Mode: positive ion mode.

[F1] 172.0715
72.0445 [68] <C3H6NO+ loss of C3H4N2O2>
89.0710 [101] <C3H9N2O+ loss of C3HNO2>
90.9032 [122]
130.0611 [999] <C4H8N3O2+ loss of C2H2O>
131.9299 [147]
149.9404 [395]
172.0716 [45] <C6H10N3O3+ precursor>
-> C6H10N3O3+; most likely C6H9N3O3 as [M+H]+. No structure assigned. Retention 6.9 min.

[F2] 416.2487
73.0287 [999] <C3H5O2+>
89.0597 [876] <C4H9O2+>
91.9301 [54]
133.0860 [853] <C6H13O3+>
165.8352 [52]
177.1124 [126] <C8H17O4+>
192.8441 [51]
201.9715 [53]
205.1079 [59] <C9H17O5+>
371.2257 [76] <C16H35O9+ loss of CH3NO>
-> C17H38NO10+; most likely C17H34O10 as [M+NH4]+. No structure assigned. Class: Carboxylic acids and derivatives. Retention 6.8 min.
Possible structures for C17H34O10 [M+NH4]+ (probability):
- 0.21 O=COCCOCCOCCOCCOCCOCCOCCOCCO (in silico)
- 0.79 something else

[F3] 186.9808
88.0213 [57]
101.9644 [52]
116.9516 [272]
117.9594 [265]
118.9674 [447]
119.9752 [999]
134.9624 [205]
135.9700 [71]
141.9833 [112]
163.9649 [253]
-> Likely inorganic or metal-containing ion. Retention 6.8 min.

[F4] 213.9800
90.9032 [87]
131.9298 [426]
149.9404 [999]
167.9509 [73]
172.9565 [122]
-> Likely inorganic or metal-containing ion. Retention 6.5 min.

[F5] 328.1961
73.0287 [634] <C3H5O2+>
89.0597 [999] <C4H9O2+>
133.0859 [587] <C6H13O3+ loss of C7H17NO5>
177.1116 [168] <C8H17O4+ loss of C5H13NO4>
263.8908 [126]
283.1745 [514] <C12H27O7+ loss of CH3NO>
311.1694 [92] <C13H27O8+ loss of NH3>
-> Likely O=COCCOCCOCCOCCOCCOCCO (C13H26O8, [M+NH4]+). Class: Carboxylic acids and derivatives. Retention 6.5 min.
Possible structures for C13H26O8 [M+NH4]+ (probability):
- 0.75 O=COCCOCCOCCOCCOCCOCCO
- 0.25 something else

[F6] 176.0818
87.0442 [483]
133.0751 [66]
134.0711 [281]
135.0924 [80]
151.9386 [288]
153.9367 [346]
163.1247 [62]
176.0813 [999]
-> Best ion formula, uncertain: C9H10N3O+. This ion alone may not settle the call. Retention 6.7 min.

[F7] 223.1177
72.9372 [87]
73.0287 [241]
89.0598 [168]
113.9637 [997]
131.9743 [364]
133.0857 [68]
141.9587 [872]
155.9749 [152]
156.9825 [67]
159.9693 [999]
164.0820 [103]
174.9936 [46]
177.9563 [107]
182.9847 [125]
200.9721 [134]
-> Best ion formula, uncertain: C9H19O6+. Some main peaks are unassigned, so the spectrum may be mixed. Retention 6.8 min.

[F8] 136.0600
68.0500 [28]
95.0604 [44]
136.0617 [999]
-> Best ion formula, uncertain: C4H10NO4+. A better scan would help confirm this. Retention 6.4 min.

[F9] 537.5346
281.2943 [274] <C18H37N2+>
282.2779 [999] <C18H36NO+>
283.2820 [126]
299.3051 [266] <C18H39N2O+>
537.5327 [57] <C34H69N2O2+ precursor>
-> [M+H]+ of C34H68N2O2; a weak lead is N-[2-(hexadecanoylamino)ethyl]hexadecanamide, CCCCCCCCCCCCCCCC(=O)NCCNC(=O)CCCCCCCCCCCCCCC or something close to it. Class: Fatty Acyls. Retention 6.4 min.
Possible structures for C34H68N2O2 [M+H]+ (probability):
- 0.68 N-[2-(hexadecanoylamino)ethyl]hexadecanamide, CCCCCCCCCCCCCCCC(=O)NCCNC(=O)CCCCCCCCCCCCCCC
- 0.32 something else

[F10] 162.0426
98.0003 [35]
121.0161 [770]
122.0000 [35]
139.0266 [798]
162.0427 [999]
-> Reads as calcium adduct ion (CaC2H10N4O2+). Retention 6.7 min.

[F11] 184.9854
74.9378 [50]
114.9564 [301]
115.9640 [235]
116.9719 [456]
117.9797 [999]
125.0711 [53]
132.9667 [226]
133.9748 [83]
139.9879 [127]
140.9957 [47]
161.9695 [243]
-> Likely inorganic or metal-containing ion. Retention 6.5 min.

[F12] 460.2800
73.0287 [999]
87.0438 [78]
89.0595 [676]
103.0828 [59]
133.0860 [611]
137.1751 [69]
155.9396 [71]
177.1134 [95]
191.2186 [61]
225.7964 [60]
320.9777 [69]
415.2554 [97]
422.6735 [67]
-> Ranked ion formulas (unconfirmed): C25H38N3O5+ (score 0.19, explains 55%). By mass alone: 133.0860 C6H13O3+, 89.0595 C4H9O2+, 87.0438 C4H7O2+, 73.0287 C3H5O2+. Retention 6.8 min.

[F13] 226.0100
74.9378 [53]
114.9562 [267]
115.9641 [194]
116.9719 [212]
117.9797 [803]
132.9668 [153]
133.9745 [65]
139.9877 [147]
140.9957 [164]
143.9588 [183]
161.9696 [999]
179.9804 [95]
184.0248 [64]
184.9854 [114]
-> Likely inorganic or metal-containing ion. Retention 6.7 min.

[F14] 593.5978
309.3257 [317] <C20H41N2+>
310.3093 [999] <C20H40NO+>
311.3144 [83]
327.3367 [221] <C20H43N2O+>
593.5975 [45] <C38H77N2O2+ precursor>
-> Likely CCCCCCCCCCCCCCCCCC(=O)NCCNC(=O)CCCCCCCCCCCCCCCCC or a close isomer (C38H76N2O2, [M+H]+). Class: Fatty Acyls. Retention 6.8 min.
Possible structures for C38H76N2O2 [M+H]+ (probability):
- 0.75 CCCCCCCCCCCCCCCCCC(=O)NCCNC(=O)CCCCCCCCCCCCCCCCC
- 0.25 something else

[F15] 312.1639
73.0286 [999] <C3H5O2+>
89.0596 [495] <C4H9O2+>
133.0857 [223] <C6H13O3+ loss of C6H13NO5>
239.1489 [323] <C10H23O6+ loss of C2H3NO2>
-> C12H26NO8+; most likely C12H22O8 as [M+NH4]+. No structure assigned. Class: Carboxylic acids and derivatives. Retention 6.8 min.
Possible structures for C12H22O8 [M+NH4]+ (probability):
- 0.18 O=COCCOCCOCCOCCOCCOC=O (in silico)
- 0.82 something else

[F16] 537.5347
281.2944 [309] <C18H37N2+>
282.2783 [999] <C18H36NO+>
283.2810 [124]
299.3044 [234] <C18H39N2O+>
537.5399 [99] <C34H69N2O2+ precursor>
-> [M+H]+ of C34H68N2O2; a weak lead is N-[2-(hexadecanoylamino)ethyl]hexadecanamide, CCCCCCCCCCCCCCCC(=O)NCCNC(=O)CCCCCCCCCCCCCCC or something close to it. Class: Fatty Acyls. Retention 6.8 min.
Possible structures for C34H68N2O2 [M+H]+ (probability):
- 0.68 N-[2-(hexadecanoylamino)ethyl]hexadecanamide, CCCCCCCCCCCCCCCC(=O)NCCNC(=O)CCCCCCCCCCCCCCC
- 0.32 something else

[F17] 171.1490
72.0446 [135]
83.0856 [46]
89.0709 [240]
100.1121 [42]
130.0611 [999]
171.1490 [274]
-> C9H19N2O+; most likely C9H18N2O as [M+H]+. No structure assigned. Some main peaks are unassigned, so the spectrum may be mixed. Retention 6.5 min.

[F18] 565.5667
281.2936 [285] <C18H37N2+>
282.2784 [999] <C18H36NO+>
283.2805 [64]
299.3049 [218] <C18H39N2O+>
309.3233 [235]
310.3096 [922] <C20H40NO+>
311.3135 [69]
327.3368 [190] <C20H43N2O+>
436.8589 [40]
565.5605 [47] <C36H73N2O2+ precursor>
-> Likely N-[2-(hexadecanoylamino)ethyl]octadecanamide, CCCCCCCCCCCCCCCCCC(=O)NCCNC(=O)CCCCCCCCCCCCCCC or a close isomer (C36H72N2O2, [M+H]+). Class: Fatty Acyls. Retention 6.5 min.
Possible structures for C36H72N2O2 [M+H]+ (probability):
- 0.73 N-[2-(hexadecanoylamino)ethyl]octadecanamide, CCCCCCCCCCCCCCCCCC(=O)NCCNC(=O)CCCCCCCCCCCCCCC
- 0.27 something else

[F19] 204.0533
121.0163 [102] <C4H6KN2+ loss of C4H5NO>
139.0267 [189] <C4H8KN2O+ loss of C4H3N>
162.0427 [999] <C6H9KN3+ loss of C2H2O>
-> C8H11KN3O+; most likely C8H11N3O as [M+K]+. No structure assigned. This ion alone may not settle the call. Retention 6.5 min.

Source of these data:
Acquired on: Q Exactive
Run type: blank
Method: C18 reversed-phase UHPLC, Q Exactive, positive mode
Data set: EMP 500 Metabolomics
